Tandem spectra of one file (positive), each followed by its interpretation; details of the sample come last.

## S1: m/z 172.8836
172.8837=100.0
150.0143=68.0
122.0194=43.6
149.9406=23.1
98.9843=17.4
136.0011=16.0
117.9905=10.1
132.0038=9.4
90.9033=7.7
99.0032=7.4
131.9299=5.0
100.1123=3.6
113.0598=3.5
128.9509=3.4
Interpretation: Not annotated. RT 0.8 min.

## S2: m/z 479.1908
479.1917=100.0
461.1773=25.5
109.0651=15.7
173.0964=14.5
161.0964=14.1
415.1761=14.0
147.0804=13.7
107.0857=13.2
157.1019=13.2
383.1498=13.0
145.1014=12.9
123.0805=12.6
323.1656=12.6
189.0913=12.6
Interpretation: Best ion formula, uncertain: C24H31O10+. RT 6.0 min.
Peak formulas, by exact mass: 479.1917: precursor | 415.1761: C23H27O7+ (CH2O2 + H2O lost) | 383.1498: C22H23O6+ (C2H8O4 lost) | 189.0913: C12H13O2+ | 173.0964: C12H13O+ | 161.0964: C11H13O+ | 157.1019: C12H13+ | 147.0804: C10H11O+ | 145.1014: C11H13+ | 123.0805: C8H11O+ | 109.0651: C7H9O+ | 107.0857: C8H11+

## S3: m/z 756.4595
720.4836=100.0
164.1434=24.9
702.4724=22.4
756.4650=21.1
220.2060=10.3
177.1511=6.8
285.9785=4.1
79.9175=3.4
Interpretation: Precursor loses HCl to 720.4836. Low-mass fragments fit 164.1434 C11H18N+. RT 9.2 min.

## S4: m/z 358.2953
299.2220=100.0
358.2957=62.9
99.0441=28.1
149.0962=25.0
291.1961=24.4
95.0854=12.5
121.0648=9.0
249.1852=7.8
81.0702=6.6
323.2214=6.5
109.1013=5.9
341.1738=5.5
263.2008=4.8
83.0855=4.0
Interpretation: Best ion formula, uncertain: C20H40NO4+. RT 9.8 min.
Peak formulas, by exact mass: 358.2957: precursor | 299.2220: C17H31O4+ (C3H9N lost) | 263.2008: C17H27O2+ (C3H13NO2 lost) | 149.0962: C10H13O+ | 121.0648: C8H9O+ | 109.1013: C8H13+ | 99.0441: C5H7O2+ | 95.0854: C7H11+ | 81.0702: C6H9+

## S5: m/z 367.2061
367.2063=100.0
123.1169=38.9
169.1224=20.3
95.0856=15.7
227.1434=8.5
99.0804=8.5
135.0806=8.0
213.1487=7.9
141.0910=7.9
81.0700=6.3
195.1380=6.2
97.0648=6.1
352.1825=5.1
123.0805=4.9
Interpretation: Candidate ion formulas, none certain: C19H31N2O3S+ 0.10. Low-mass fragments fit 169.1224 C10H17O2+, 141.0910 C8H13O2+, 135.0806 C9H11O+, 123.1169 C9H15+, 123.0805 C8H11O+, 99.0804 C6H11O+, 97.0648 C6H9O+, 95.0856 C7H11+, 81.0700 C6H9+. RT 10.0 min.

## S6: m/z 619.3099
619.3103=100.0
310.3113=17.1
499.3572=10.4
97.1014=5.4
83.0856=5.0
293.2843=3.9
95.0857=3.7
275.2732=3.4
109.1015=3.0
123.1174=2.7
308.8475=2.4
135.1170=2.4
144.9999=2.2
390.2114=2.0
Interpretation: Low-mass fragments fit 135.1170 C10H15+, 123.1174 C9H15+, 109.1015 C8H13+, 97.1014 C7H13+, 95.0857 C7H11+, 83.0856 C6H11+. RT 11.7 min.

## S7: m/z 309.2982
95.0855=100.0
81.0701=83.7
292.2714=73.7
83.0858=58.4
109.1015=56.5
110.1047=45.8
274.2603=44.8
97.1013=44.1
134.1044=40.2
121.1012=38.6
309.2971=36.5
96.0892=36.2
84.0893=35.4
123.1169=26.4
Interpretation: A weak lead: FA 20:2 amide, C20H37NO, [M+H]+. The selected precursor is its M+1 isotope peak. RT 11.8 min.

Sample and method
Source given for the study: environmental samples
Instrument: Q Exactive
Preparation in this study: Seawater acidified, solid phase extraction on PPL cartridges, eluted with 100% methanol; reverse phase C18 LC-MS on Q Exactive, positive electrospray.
Extract: solid phase extraction (PPL), methanol
Material: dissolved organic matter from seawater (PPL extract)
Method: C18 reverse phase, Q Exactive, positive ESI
Title: Lab ETNP 2017 and 2018
Tags: DOM, marine metabolomes
Repository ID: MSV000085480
